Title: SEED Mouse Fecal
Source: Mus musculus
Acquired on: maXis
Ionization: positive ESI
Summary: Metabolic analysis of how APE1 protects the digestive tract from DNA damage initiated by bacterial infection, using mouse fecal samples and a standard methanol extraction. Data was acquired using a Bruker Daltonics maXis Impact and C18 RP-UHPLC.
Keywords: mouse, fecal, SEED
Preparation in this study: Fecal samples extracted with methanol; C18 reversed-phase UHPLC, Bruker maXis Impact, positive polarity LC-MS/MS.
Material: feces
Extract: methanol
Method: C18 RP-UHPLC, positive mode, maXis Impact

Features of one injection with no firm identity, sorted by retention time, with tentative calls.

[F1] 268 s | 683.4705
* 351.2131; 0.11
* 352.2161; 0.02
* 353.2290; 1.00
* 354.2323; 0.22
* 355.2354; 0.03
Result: Tentative composition C36H68NaO10+.

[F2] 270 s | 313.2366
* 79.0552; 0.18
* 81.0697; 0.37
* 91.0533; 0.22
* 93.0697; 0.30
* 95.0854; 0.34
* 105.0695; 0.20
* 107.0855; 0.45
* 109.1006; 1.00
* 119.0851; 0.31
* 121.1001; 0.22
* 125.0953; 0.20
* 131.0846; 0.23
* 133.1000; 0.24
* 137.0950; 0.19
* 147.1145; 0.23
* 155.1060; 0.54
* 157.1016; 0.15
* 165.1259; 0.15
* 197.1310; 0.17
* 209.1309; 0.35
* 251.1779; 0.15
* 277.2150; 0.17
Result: A weak lead: FA 18:2;O2, C18H32O4, [M+H]+.
Fragment ions: 81.0697: C6H9+; 91.0533: C7H7+; 93.0697: C7H9+; 95.0854: C7H11+; 105.0695: C8H9+; 107.0855: C8H11+; 109.1006: C8H13+; 119.0851: C9H11+ (loss of C9H22O4); 125.0953: C8H13O+ (loss of C10H20O3); 131.0846: C10H11+ (loss of C8H22O4); 137.0950: C9H13O+ (loss of C9H20O3); 155.1060: C9H15O2+ (loss of C9H18O2); 165.1259: C11H17O+ (loss of C7H16O3); 197.1310: C15H17+ (loss of C3H16O4); 277.2150: C18H29O2+ (loss of 2 H2O)

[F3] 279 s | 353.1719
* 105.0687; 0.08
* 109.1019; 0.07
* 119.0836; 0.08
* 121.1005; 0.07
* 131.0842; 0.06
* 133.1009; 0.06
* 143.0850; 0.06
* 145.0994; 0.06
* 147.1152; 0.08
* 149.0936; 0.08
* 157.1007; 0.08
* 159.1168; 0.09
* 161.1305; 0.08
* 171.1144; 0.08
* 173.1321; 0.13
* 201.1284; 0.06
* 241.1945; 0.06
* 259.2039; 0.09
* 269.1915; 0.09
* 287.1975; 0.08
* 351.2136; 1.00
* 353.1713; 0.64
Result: Ion formula C20H26NaO4+; adduct and structure open. This ion alone may not settle the call.

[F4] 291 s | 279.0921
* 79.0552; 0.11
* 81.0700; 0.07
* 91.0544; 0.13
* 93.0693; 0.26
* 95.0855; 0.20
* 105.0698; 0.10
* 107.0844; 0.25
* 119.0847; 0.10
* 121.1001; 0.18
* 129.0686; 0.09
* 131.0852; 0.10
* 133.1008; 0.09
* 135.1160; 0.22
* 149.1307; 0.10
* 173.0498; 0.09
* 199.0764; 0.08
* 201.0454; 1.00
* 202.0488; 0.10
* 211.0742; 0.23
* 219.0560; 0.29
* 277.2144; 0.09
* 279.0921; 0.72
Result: Tentatively Triphenylphosphine oxide, O=P(c1ccccc1)(c1ccccc1)c1ccccc1 (C18H15OP, [M+H]+).

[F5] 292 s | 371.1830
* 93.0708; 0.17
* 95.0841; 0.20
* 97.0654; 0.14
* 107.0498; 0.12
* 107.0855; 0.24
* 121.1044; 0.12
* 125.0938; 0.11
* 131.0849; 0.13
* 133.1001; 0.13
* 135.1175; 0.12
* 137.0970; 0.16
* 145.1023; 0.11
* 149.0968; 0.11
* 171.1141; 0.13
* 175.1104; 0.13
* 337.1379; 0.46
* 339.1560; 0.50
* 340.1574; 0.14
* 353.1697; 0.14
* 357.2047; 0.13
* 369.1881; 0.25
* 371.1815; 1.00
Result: Neutral losses: CH4O to 339.1560. Small ions: 131.0849 C10H11+, 107.0855 C8H11+. No formula scored well. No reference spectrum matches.

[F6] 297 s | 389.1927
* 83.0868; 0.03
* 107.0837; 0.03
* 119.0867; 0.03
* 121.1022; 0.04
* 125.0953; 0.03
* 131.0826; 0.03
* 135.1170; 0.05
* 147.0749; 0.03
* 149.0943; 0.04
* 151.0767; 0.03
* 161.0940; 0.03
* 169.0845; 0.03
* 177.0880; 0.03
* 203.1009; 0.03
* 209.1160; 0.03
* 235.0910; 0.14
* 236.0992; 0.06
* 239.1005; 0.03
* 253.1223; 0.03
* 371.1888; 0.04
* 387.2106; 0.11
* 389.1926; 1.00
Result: Tentative composition C20H30NaO6+.

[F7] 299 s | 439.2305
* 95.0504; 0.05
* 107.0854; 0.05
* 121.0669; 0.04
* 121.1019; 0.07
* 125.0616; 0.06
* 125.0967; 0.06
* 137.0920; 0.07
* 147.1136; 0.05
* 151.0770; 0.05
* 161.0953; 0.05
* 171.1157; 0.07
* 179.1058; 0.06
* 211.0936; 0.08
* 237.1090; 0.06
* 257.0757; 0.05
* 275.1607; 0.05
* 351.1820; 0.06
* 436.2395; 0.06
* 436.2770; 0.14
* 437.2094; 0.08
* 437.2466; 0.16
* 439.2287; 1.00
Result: Small ions: 171.1157 C13H15+, 107.0854 C8H11+. No formula scored well. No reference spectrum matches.

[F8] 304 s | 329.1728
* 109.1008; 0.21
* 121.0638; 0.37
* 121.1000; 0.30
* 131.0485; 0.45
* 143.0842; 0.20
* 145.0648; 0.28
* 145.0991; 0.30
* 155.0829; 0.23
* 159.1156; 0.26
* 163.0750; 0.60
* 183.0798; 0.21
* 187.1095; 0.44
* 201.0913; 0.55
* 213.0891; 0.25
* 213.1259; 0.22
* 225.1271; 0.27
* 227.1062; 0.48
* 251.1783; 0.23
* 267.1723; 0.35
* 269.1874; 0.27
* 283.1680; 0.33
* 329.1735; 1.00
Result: Tentative composition C20H25O4+.
Fragment ions: 109.1008: C8H13+; 121.0638: C8H9O+; 131.0485: C9H7O+ (loss of C11H18O3); 143.0842: C11H11+ (loss of C9H14O4); 145.0648: C10H9O+ (loss of C10H16O3); 159.1156: C12H15+ (loss of C8H10O4); 163.0750: C10H11O2+ (loss of C10H14O2); 183.0798: C13H11O+ (loss of C7H14O3); 213.0891: C14H13O2+ (loss of C6H12O2); 213.1259: C15H17O+ (loss of C5H8O3); 227.1062: C15H15O2+ (loss of C5H10O2); 251.1783: C19H23+ (loss of CH2O4); 267.1723: C19H23O+ (loss of CH2O3); 283.1680: C19H23O2+ (loss of CH2O2); 329.1735: C20H25O4+ precursor

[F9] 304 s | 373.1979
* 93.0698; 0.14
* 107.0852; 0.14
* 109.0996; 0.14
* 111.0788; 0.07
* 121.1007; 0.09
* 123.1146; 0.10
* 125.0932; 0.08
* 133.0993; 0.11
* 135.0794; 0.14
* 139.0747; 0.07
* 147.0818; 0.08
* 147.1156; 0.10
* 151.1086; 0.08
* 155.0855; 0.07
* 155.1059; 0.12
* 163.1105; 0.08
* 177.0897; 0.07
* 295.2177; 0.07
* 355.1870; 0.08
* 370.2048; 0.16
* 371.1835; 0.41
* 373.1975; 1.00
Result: Ion C20H30NaO5+, likely [M+Na]+ of C20H30O5; structure open.
Structure candidates for C20H30O5 [M+Na]+, most likely first: Andrographolide, C=C1CCC2C(C)(CO)C(O)CCC2(C)C1CC=C1C(=O)OCC1O (46%); CC1(C)CCCC2(C)C1CCC1(CO)OC(C3=CC(=O)OC3O)CC12 (4%); not listed (50%)
Fragment ions: 93.0698: C7H9+; 107.0852: C8H11+; 109.0996: C8H13+; 111.0788: C7H11O+; 125.0932: C6H14NaO+; 135.0794: C9H11O+; 139.0747: C8H11O2+; 147.1156: C11H15+; 151.1086: C8H16NaO+; 155.0855: C12H11+; 155.1059: C9H15O2+; 163.1105: C11H15O+; 177.0897: C11H13O2+ (loss of C9H17NaO3); 355.1870: C20H28NaO4+ (loss of H2O); 373.1975: C20H30NaO5+ precursor

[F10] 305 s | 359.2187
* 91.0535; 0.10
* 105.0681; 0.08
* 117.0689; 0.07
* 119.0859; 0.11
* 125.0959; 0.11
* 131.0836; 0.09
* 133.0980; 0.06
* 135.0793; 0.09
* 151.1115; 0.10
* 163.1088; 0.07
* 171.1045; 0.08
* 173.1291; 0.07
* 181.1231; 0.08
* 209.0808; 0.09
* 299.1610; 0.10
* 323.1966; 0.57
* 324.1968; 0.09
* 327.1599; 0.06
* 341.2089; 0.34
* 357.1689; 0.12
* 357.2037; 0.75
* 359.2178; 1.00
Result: Tentative composition C20H32NaO4+.

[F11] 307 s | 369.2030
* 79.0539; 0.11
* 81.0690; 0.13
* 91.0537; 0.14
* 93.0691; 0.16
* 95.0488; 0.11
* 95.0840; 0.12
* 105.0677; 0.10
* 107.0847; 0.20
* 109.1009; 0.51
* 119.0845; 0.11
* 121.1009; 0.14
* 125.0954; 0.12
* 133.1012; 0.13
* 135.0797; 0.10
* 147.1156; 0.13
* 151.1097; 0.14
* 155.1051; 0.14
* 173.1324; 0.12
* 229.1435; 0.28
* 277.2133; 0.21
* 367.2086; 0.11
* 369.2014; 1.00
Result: Tentative composition C21H30NaO4+.
Structure candidates for C21H30O4 [M+Na]+, most likely first: Corticosterone, CC12CCC(=O)C=C1CCC1C2C(O)CC2(C)C(C(=O)CO)CCC12 (8%); 21-Deoxycortisol, CC(=O)C1(O)CCC2C3CCC4=CC(=O)CCC4(C)C3C(O)CC21C (4%); not listed (88%)
Fragment ions: 79.0539: C6H7+; 81.0690: C6H9+; 91.0537: C7H7+; 93.0691: C7H9+; 95.0488: C6H7O+; 95.0840: C7H11+; 107.0847: C8H11+; 109.1009: C8H13+; 119.0845: C9H11+; 125.0954: C8H13O+; 135.0797: C9H11O+; 147.1156: C11H15+; 155.1051: C9H15O2+; 369.2014: C21H30NaO4+ precursor

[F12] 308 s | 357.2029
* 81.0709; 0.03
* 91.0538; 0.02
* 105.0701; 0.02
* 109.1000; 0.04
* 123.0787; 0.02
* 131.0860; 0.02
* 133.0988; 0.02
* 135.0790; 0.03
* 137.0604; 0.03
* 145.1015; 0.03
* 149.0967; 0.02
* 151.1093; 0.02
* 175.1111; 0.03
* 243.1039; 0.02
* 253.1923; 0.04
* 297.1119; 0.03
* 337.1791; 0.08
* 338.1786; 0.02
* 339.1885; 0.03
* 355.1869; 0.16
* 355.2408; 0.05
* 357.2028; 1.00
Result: Ion C20H30NaO4+, likely [M+Na]+ of C20H30O4; structure open.

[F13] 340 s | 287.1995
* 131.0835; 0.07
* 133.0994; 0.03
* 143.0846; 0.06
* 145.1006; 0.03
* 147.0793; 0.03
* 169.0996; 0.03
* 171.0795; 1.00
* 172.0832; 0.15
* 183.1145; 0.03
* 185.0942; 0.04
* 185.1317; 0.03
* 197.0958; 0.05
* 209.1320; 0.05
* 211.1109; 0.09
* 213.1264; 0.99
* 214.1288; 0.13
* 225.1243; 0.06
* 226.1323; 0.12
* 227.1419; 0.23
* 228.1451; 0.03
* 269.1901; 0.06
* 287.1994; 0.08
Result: Ion C19H27O2+, likely [M+H]+ of C19H26O2; structure open.
Structure candidates for C19H26O2 [M+H]+, most likely first: 1,12-dihydroxy-20-norabieta-5(10),8,11,13-tetraene, CC(C)c1cc2c(cc1O)C1=C(CC2)C(C)(C)CCC1O (6%); COc1cc2c(cc1C(C)C)C=C1C(C)(O)CCCC12C (5%); not listed (89%)
Fragment ions: 143.0846: C11H11+ (loss of C8H16O2); 171.0795: C12H11O+ (loss of C7H16O); 209.1320: C16H17+ (loss of C3H10O2); 213.1264: C15H17O+ (loss of C4H10O); 227.1419: C16H19O+ (loss of C3H8O); 287.1994: C19H27O2+ precursor

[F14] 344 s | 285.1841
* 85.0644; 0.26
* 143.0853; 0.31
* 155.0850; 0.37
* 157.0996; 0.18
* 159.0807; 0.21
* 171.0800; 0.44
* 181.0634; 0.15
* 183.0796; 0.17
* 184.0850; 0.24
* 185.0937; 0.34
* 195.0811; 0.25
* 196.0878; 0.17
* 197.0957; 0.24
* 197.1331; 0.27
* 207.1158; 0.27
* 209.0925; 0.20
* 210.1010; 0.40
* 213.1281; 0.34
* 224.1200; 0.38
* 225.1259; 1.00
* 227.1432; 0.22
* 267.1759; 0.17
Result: Ion C19H25O2+, likely [M+H]+ of C19H24O2; structure open.

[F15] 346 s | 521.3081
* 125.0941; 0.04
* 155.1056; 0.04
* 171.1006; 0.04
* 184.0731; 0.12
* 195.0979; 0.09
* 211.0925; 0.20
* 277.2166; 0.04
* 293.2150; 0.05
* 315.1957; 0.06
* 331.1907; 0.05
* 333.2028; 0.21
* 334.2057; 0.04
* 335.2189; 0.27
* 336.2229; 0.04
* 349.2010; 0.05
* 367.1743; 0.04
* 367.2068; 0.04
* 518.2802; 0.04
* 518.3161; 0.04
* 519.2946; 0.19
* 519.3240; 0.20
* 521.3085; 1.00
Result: Small ions: 171.1006 C9H15O3+, 155.1056 C9H15O2+. No formula scored well. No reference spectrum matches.
